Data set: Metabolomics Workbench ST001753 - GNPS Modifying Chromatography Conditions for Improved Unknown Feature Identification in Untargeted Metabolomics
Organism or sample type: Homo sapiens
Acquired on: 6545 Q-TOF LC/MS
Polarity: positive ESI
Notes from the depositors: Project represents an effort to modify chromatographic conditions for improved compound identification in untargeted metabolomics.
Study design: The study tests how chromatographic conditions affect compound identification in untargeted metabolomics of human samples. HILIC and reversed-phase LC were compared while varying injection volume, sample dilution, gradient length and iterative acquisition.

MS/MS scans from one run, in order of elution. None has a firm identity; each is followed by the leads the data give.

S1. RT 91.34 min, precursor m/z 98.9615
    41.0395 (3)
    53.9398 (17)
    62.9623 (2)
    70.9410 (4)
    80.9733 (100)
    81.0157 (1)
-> Reads as inorganic or metal-containing ion. Confidence 0.80.

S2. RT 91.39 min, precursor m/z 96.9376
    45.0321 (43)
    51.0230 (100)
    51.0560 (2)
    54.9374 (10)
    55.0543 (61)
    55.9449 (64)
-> Unknown.

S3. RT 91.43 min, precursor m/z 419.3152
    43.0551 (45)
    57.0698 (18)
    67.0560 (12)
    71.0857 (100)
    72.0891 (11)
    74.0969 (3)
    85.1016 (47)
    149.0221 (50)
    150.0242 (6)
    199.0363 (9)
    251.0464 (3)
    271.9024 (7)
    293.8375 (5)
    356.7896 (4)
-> Tentative composition C26H43O4+. This spectrum alone may not be enough to confirm it. Confidence 0.74.
Fragment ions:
57.0698 = C4H9+
71.0857 = C5H11+
85.1016 = C6H13+
149.0221 = C8H5O3+

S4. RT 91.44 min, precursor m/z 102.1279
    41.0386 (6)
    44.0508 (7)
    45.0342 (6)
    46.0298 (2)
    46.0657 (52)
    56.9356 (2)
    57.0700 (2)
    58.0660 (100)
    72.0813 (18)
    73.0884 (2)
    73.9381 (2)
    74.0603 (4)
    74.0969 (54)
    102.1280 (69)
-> Composition C6H16N+; not identified further. Likely class: Organonitrogen compounds. Confidence 1.00.
Fragment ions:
41.0386 = C3H5+ (loss of C3H11N)
46.0657 = C2H8N+ (loss of C4H8)
72.0813 = C4H10N+ (loss of C2H6)
74.0969 = C4H12N+ (loss of C2H4)
102.1280 = C6H16N+ (precursor)

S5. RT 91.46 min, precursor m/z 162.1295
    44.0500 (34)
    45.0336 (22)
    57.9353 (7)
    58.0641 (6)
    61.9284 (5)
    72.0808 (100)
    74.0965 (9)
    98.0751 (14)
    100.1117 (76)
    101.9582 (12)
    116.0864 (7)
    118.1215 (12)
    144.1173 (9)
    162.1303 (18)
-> Fragments with one fitting formula: 100.1117 C6H14N+, 74.0965 C4H12N+, 72.0808 C4H10N+, 44.0500 C2H6N+.

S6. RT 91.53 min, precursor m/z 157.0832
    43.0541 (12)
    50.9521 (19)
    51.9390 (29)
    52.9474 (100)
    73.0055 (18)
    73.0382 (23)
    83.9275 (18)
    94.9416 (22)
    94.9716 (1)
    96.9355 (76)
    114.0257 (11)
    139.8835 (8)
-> Reads as inorganic or metal-containing ion. Confidence 0.80.

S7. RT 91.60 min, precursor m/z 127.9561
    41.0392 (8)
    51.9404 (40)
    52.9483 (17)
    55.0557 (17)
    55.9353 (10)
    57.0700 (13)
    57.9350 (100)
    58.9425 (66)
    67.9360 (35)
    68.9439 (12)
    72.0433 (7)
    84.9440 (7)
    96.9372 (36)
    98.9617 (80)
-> Reads as inorganic or metal-containing ion. Confidence 0.80.

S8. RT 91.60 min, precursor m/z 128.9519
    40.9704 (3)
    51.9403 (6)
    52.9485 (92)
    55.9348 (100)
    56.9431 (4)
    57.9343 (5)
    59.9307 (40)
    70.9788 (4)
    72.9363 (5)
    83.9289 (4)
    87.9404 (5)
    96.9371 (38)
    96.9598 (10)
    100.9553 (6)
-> Reads as inorganic or metal-containing ion. Confidence 0.80.

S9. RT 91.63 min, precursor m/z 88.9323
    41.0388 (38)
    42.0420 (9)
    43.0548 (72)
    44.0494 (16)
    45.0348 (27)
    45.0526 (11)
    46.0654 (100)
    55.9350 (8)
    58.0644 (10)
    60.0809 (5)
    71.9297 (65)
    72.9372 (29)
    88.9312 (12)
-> Reads as iron adduct ion (FeHO2+). Confidence 0.97.

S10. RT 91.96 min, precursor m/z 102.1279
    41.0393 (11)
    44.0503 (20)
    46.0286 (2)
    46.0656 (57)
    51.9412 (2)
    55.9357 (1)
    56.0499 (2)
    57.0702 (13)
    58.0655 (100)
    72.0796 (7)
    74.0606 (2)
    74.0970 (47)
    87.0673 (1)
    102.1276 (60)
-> Tentatively Triethylamine, CCN(CC)CC or a related isomer (C6H15N, [M+H]+). Likely class: Organonitrogen compounds. Confidence 0.50.
Fragment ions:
41.0393 = C3H5+ (loss of C3H11N)
44.0503 = C2H6N+ (loss of C4H10)
46.0656 = C2H8N+ (loss of C4H8)
57.0702 = C4H9+ (loss of C2H7N)
58.0655 = C3H8N+ (loss of C3H8)
72.0796 = C4H10N+ (loss of C2H6)
74.0970 = C4H12N+ (loss of C2H4)
102.1276 = C6H16N+ (precursor)
Chance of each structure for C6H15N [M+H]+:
Triethylamine, CCN(CC)CC: 0.47
none of these: 0.53

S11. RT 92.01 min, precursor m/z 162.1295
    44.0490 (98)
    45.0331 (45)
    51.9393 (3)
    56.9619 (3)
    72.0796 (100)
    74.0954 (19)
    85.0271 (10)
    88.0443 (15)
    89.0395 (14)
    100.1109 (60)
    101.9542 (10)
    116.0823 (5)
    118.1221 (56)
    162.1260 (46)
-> Fragments with one fitting formula: 100.1109 C6H14N+, 74.0954 C4H12N+, 44.0490 C2H6N+.

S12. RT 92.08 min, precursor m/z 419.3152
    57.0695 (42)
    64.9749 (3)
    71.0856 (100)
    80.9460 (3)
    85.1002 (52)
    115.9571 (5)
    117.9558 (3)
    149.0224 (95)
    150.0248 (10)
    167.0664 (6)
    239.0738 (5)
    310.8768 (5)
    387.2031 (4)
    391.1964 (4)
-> Formula candidates: C26H43O4+ 0.85. Top candidate: [M+H]+ of C26H42O4. Under C26H43O4+: fragment formulas: 149.0224 C8H5O3+, 85.1002 C6H13+, 71.0856 C5H11+, 57.0695 C4H9+. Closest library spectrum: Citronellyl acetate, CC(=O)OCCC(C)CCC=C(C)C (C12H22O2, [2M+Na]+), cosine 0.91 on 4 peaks; too weak to name it.

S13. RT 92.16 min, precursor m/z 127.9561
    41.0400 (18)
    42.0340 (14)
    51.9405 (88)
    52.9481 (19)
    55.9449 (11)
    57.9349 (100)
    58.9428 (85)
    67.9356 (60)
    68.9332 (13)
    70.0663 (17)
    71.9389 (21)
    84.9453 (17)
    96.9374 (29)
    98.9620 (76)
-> Reads as inorganic or metal-containing ion. Confidence 0.80.

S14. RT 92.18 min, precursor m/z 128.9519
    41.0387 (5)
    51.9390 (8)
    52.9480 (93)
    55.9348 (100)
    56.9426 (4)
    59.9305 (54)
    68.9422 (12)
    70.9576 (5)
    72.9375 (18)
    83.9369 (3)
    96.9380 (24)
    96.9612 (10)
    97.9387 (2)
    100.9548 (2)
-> Reads as inorganic or metal-containing ion. Confidence 0.80.

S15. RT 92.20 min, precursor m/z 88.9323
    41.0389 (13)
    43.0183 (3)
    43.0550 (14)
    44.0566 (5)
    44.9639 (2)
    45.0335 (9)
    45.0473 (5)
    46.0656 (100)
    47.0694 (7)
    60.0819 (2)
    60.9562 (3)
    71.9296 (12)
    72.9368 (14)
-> Reads as iron adduct ion (FeHO2+). Confidence 0.97.

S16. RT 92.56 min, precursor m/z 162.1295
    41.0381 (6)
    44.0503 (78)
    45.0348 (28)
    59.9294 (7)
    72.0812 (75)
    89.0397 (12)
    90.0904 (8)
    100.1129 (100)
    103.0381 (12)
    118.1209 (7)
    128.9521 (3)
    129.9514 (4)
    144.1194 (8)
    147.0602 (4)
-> Fragments with one fitting formula: 44.0503 C2H6N+.

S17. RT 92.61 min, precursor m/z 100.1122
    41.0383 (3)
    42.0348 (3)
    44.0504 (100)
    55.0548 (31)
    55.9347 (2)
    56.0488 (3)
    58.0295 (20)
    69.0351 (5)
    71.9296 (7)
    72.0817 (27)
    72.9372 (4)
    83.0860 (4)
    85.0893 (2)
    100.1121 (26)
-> Tentative composition C6H14N+. This spectrum alone may not be enough to confirm it. Confidence 0.83.
Fragment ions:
44.0504 = C2H6N+ (loss of C4H8)
55.0548 = C4H7+ (loss of C2H7N)
83.0860 = C6H11+ (loss of NH3)
100.1121 = C6H14N+ (precursor)
Chance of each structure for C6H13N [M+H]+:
CC1CCCCN1: 0.09
Cyclohexylamine, NC1CCCCC1: 0.05
none of these: 0.86

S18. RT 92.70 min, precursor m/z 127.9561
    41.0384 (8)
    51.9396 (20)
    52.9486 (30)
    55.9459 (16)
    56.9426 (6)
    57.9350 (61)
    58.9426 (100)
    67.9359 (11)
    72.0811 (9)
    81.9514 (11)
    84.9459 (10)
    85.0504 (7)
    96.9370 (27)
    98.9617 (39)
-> Reads as inorganic or metal-containing ion. Confidence 0.80.

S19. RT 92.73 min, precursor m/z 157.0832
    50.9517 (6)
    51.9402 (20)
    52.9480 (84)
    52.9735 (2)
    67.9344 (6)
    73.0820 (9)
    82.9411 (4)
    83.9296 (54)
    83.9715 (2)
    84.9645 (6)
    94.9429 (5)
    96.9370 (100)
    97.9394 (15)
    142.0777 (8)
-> Reads as inorganic or metal-containing ion. Confidence 0.80.

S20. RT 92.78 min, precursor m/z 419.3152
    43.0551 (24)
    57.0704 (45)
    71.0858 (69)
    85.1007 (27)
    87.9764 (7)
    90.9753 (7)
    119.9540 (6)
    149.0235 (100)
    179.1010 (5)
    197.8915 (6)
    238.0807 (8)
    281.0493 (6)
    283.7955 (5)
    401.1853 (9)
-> Tentative composition C26H43O4+. This spectrum alone may not be enough to confirm it. Confidence 0.74.
Fragment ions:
57.0704 = C4H9+
71.0858 = C5H11+
85.1007 = C6H13+
149.0235 = C8H5O3+

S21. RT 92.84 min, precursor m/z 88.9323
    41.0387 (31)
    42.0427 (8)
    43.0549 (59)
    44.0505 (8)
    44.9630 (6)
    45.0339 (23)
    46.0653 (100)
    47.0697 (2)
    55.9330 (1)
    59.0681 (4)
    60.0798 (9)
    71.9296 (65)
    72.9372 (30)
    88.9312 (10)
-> Reads as iron adduct ion (FeHO2+). Confidence 0.97.

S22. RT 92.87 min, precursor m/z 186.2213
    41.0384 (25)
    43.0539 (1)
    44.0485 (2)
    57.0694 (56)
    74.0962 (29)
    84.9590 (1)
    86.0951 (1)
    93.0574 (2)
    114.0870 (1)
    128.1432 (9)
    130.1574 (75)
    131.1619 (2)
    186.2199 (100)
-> Composition C12H28N+; not identified further. Likely class: Organonitrogen compounds. Confidence 1.00.
Fragment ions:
41.0384 = C3H5+
57.0694 = C4H9+
74.0962 = C4H12N+
128.1432 = C8H18N+ (loss of C4H10)
186.2199 = C12H28N+ (precursor)

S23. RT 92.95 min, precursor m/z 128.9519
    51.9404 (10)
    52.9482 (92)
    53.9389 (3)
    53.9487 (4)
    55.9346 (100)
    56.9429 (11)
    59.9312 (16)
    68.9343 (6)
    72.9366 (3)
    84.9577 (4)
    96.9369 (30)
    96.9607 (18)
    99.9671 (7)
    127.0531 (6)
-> Reads as inorganic or metal-containing ion. Confidence 0.80.

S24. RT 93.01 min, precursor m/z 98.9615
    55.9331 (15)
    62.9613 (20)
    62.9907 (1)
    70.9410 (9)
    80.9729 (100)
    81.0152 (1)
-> Reads as inorganic or metal-containing ion. Confidence 0.80.

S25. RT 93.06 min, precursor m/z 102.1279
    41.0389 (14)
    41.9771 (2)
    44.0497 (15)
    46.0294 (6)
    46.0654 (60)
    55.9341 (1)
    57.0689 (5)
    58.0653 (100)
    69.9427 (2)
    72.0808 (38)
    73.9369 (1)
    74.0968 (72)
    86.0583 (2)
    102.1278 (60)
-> Tentatively Triethylamine, CCN(CC)CC or a related isomer (C6H15N, [M+H]+). Confidence 0.50.
Fragment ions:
41.0389 = C3H5+ (loss of C3H11N)
44.0497 = C2H6N+ (loss of C4H10)
46.0654 = C2H8N+ (loss of C4H8)
57.0689 = C4H9+ (loss of C2H7N)
58.0653 = C3H8N+ (loss of C3H8)
72.0808 = C4H10N+ (loss of C2H6)
74.0968 = C4H12N+ (loss of C2H4)
102.1278 = C6H16N+ (precursor)
Chance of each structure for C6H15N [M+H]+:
Triethylamine, CCN(CC)CC: 0.48
none of these: 0.52

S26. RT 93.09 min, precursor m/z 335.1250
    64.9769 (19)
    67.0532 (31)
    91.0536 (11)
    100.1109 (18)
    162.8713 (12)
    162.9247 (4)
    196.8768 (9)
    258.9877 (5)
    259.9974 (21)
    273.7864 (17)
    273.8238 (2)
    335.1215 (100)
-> Fragments with one fitting formula: 91.0536 C7H7+, 67.0532 C5H7+. Possible markers: 91.0536 (benzyl or tropylium).

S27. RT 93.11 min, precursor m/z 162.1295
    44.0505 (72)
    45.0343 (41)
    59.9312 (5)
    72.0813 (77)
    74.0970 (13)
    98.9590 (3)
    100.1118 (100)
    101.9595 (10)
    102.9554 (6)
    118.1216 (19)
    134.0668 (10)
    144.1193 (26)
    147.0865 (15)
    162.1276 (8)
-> Neutral losses: H2O to 144.1193. Fragments with one fitting formula: 100.1118 C6H14N+.

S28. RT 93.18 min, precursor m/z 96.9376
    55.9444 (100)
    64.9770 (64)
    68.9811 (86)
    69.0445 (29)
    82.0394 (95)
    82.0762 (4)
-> Reads as inorganic or metal-containing ion. Confidence 0.80.

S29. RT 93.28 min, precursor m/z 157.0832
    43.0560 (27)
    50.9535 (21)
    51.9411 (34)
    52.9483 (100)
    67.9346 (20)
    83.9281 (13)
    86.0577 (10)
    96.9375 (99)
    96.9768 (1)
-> Reads as inorganic or metal-containing ion. Confidence 0.80.
